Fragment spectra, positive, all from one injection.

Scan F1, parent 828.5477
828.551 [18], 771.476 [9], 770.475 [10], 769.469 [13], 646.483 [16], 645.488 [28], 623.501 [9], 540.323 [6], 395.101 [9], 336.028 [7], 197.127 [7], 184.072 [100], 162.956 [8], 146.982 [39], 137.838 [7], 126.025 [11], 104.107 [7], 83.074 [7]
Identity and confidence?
The ion is C46H80NNaO8P+. Likely class: Glycerophospholipids. A better scan would help confirm this. Retention 6.0 min.
Fragment ions: m/z 828.551 precursor; m/z 769.469 C43H71NaO8P+ (loss of C3H9N); m/z 645.488 C43H65O4+

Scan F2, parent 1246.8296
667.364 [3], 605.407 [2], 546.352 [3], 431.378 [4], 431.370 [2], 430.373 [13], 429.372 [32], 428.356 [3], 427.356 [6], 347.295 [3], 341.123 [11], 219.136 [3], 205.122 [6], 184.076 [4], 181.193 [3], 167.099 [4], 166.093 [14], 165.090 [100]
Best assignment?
Best ion formula, uncertain: C70H117O18+. The selected precursor is its M+1 isotope peak. Retention 4.7 min.

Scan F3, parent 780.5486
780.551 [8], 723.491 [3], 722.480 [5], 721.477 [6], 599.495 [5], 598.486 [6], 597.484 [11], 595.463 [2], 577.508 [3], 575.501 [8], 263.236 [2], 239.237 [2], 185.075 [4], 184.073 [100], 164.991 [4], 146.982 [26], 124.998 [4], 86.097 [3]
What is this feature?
Best ion formula, uncertain: C42H80NNaO8P+. Retention 5.5 min.
Fragment ions: m/z 721.477 C39H71NaO8P+ (loss of C3H9N); m/z 146.982 C2H5NaO4P+

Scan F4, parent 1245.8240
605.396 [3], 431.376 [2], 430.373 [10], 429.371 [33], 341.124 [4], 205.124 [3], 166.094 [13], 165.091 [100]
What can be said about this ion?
Best ion formula, uncertain: C70H117O18+. Retention 4.6 min.
Fragment ions: m/z 429.371 C29H49O2+; m/z 165.091 C10H13O2+

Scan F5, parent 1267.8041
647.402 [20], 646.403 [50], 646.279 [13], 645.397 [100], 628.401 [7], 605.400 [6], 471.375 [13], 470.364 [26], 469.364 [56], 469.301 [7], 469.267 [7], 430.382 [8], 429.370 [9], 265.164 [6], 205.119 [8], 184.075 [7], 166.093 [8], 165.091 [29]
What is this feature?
The ion is C70H116NaO18+. Some main peaks are unassigned, so the spectrum may be mixed. Retention 4.7 min.

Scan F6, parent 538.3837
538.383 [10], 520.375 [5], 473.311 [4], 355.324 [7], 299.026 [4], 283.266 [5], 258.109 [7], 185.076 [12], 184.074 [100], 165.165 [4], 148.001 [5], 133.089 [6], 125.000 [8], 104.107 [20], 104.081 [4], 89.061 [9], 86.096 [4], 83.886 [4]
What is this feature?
A weak lead: LPC 19:0, C27H56NO7P, [M+H]+. Retention 4.4 min.
Fragment ions: m/z 538.383 precursor; m/z 520.375 C27H55NO6P+ (loss of H2O); m/z 258.109 C8H21NO6P+; m/z 184.074 C5H15NO4P+; m/z 125.000 C2H6O4P+; m/z 104.107 C5H14NO+; m/z 86.096 C5H12N+

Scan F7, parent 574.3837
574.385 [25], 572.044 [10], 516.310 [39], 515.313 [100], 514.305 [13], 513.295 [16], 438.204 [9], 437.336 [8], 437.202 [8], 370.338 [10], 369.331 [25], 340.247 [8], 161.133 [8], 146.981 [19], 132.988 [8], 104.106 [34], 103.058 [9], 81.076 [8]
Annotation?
The ion is C28H58NNaO7P+. A better scan would help confirm this. Retention 4.6 min.

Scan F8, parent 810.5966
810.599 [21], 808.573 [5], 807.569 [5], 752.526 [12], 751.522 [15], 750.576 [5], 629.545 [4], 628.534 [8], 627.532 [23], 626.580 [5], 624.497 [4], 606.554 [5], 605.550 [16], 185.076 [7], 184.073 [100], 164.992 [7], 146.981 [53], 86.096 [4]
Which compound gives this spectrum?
Likely the lipid PC 38:4 (C46H84NO8P, [M+H]+). A better scan would help confirm this. Retention 6.2 min.
Fragment ions: m/z 810.599 precursor; m/z 752.526 C43H77O8P+•; m/z 751.522 C43H76O8P+ (loss of C3H9N); m/z 750.576 C44H81NO6P+ (loss of C2H4O2); m/z 629.545 C41H73O4+; m/z 627.532 C41H71O4+; m/z 184.073 C5H15NO4P+; m/z 86.096 C5H12N+

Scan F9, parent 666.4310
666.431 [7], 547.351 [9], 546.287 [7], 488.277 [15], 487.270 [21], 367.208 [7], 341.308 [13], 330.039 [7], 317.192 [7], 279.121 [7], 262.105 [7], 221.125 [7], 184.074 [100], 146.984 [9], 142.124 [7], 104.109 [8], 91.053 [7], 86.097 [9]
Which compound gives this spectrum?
Fragments with one fitting formula: 91.053 C7H7+, 86.097 C5H12N+. Retention 4.4 min.

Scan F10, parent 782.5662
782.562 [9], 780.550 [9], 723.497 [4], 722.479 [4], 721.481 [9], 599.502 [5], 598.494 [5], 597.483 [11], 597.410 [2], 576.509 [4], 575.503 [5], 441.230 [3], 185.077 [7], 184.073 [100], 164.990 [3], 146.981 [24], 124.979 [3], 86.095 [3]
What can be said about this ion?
Best ion formula, uncertain: C44H81NO8P+. Retention 5.3 min.
Fragment ions: m/z 782.562 precursor; m/z 599.502 C39H67O4+; m/z 576.509 C33H71NO4P+; m/z 575.503 C37H67O4+; m/z 184.073 C5H15NO4P+

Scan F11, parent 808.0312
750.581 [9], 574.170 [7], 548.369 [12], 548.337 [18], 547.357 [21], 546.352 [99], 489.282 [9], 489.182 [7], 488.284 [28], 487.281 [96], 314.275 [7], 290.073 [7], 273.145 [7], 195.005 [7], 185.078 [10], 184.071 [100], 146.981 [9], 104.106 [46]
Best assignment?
Fragments with one fitting formula: 104.106 C5H14NO+. Possible markers: 104.106 (choline). Retention 4.3 min.

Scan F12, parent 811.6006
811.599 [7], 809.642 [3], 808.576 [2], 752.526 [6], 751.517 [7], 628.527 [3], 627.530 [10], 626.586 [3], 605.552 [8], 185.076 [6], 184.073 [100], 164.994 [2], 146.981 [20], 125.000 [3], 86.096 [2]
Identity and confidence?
Likely the lipid PC 38:4 (C46H84NO8P, [M+H]+). The selected precursor is its M+1 isotope peak. Retention 6.3 min.

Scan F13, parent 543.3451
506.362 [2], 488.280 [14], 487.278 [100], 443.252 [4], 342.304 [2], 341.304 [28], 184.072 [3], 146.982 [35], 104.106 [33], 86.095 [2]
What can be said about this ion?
Best ion formula, uncertain: C27H53NaO7P+. This ion alone may not settle the call. Retention 4.4 min.
Fragment ions: m/z 487.278 C23H45NaO7P+ (loss of C4H8); m/z 443.252 C21H41NaO6P+; m/z 341.304 C21H41O3+; m/z 146.982 C2H5NaO4P+

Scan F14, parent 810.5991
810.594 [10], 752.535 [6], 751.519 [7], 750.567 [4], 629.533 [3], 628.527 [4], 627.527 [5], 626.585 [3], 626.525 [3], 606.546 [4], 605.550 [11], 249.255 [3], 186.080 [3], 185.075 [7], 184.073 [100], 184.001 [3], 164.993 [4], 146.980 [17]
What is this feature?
C46H85NO8P+; most likely C46H84NO8P as [M+H]+. No structure assigned. Retention 5.1 min.
Fragment ions: m/z 810.594 precursor; m/z 751.519 C43H76O8P+ (loss of C3H9N); m/z 184.073 C5H15NO4P+

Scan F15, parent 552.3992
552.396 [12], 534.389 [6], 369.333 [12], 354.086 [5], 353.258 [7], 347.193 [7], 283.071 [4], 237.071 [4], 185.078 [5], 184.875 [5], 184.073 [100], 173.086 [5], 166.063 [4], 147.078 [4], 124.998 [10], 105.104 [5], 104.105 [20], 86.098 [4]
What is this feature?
A weak lead: LPC 20:0, C28H58NO7P, [M+H]+. Retention 5.1 min.
Fragment ions: m/z 552.396 precursor; m/z 534.389 C28H57NO6P+ (loss of H2O); m/z 369.333 C23H45O3+; m/z 184.073 C5H15NO4P+; m/z 166.063 C5H13NO3P+

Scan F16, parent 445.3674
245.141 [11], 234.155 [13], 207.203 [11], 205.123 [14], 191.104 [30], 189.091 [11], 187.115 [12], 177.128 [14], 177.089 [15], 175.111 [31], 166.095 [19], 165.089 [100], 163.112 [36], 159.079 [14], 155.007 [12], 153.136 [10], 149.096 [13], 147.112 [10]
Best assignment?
The ion is C29H49O3+. Retention 6.0 min.

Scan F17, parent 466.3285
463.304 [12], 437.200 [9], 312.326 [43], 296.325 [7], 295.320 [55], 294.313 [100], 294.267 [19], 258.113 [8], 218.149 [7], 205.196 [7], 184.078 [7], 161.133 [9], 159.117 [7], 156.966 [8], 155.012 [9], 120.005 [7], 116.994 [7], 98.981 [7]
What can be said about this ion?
Likely the lipid LPE O-18:1 (C23H48NO6P, [M+H]+). A better scan would help confirm this. Retention 4.3 min.
Fragment ions: m/z 312.326 C20H42NO+; m/z 294.313 C20H40N+

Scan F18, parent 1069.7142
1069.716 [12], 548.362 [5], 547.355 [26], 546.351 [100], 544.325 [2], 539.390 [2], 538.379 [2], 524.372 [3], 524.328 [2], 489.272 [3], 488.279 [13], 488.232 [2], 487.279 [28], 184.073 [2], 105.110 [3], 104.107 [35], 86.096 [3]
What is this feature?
The ion is C52H108N2NaO14P2+. Some main peaks are unassigned, so the spectrum may be mixed. Retention 4.2 min.

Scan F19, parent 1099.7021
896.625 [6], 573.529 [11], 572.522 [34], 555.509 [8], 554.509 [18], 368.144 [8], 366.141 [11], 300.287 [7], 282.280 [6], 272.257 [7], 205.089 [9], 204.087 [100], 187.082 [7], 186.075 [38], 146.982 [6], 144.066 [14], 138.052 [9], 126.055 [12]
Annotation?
Best ion formula, uncertain: C54H103N2O20+. Retention 6.2 min.
Fragment ions: m/z 896.625 C46H90NO15+; m/z 366.141 C17H22N2O7+•; m/z 300.287 C18H38NO2+; m/z 272.257 C16H34NO2+; m/z 204.087 C11H12N2O2+•; m/z 186.075 C8H12NO4+; m/z 144.066 C9H8N2+•; m/z 126.055 C6H8NO2+

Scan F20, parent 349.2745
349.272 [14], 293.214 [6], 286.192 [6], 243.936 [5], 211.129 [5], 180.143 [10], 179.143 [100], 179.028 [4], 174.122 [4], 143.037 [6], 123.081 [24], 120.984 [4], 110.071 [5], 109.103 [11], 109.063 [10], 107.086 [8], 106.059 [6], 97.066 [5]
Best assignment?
The ion is C22H37O3+. A better scan would help confirm this. Retention 4.5 min.
Fragment ions: m/z 349.272 precursor; m/z 179.143 C12H19O+; m/z 109.063 C7H9O+
Ranked candidates for C22H36O3 [M+H]+: CCCC=Cc1oc(CCCCCCCCCCC(=O)O)c(C)c1C (0.18); 12,15-Epoxy-13,14-dimethyleicosa-10,12,14-trienoic acid, CCCCCc1oc(C=CCCCCCCCCC(=O)O)c(C)c1C (0.15); none of these (0.67)

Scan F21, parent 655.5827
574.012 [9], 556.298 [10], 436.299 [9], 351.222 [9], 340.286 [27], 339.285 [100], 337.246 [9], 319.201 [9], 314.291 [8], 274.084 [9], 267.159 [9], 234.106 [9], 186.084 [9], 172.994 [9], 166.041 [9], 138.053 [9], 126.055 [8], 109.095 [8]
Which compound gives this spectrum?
Best ion formula, uncertain: C38H80NaO6+. A better scan would help confirm this. Retention 5.9 min.

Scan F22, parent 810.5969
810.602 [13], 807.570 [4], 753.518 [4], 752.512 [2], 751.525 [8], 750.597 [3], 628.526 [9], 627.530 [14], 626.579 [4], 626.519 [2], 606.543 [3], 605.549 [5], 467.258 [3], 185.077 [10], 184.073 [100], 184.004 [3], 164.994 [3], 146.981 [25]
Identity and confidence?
C46H85NO8P+; most likely C46H84NO8P as [M+H]+. No structure assigned. Likely class: Glycerophospholipids. Retention 5.6 min.
Fragment ions: m/z 810.602 precursor; m/z 751.525 C43H76O8P+ (loss of C3H9N); m/z 628.526 C40H70NO4+; m/z 627.530 C41H71O4+; m/z 605.549 C39H73O4+; m/z 184.073 C5H15NO4P+

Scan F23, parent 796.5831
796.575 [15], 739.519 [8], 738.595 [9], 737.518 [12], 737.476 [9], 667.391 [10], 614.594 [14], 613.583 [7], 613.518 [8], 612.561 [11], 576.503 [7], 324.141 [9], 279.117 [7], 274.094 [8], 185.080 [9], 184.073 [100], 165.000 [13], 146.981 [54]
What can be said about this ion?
Best ion formula, uncertain: C45H83NO8P+. Retention 6.0 min.
Fragment ions: m/z 796.575 precursor; m/z 739.519 C42H76O8P+ (loss of C3H7N); m/z 184.073 C5H15NO4P+

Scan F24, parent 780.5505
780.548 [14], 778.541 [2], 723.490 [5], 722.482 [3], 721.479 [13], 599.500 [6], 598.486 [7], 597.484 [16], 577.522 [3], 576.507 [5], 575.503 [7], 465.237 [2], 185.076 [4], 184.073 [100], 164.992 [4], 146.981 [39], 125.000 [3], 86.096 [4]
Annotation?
Best ion formula, uncertain: C42H80NNaO8P+. Retention 6.1 min.
Fragment ions: m/z 723.490 C39H73NaO8P+ (loss of C3H7N); m/z 164.992 C2H7NaO5P+; m/z 146.981 C2H5NaO4P+; m/z 86.096 C5H12N+

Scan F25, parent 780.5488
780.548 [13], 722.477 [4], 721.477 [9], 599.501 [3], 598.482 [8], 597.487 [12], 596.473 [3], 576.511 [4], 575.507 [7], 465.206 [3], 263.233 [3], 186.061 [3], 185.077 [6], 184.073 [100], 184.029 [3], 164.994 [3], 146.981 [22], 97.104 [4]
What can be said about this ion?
Best ion formula, uncertain: C42H80NNaO8P+. Retention 5.0 min.
Fragment ions: m/z 780.548 precursor; m/z 721.477 C39H71NaO8P+ (loss of C3H9N); m/z 597.487 C39H65O4+; m/z 146.981 C2H5NaO4P+

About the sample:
Source: Mus musculus
MS platform: impact
Genotype: ApoE knockout
Material: feces
Study: ApoE-Knockout Mice Hypoxia Antibiotics
Accession: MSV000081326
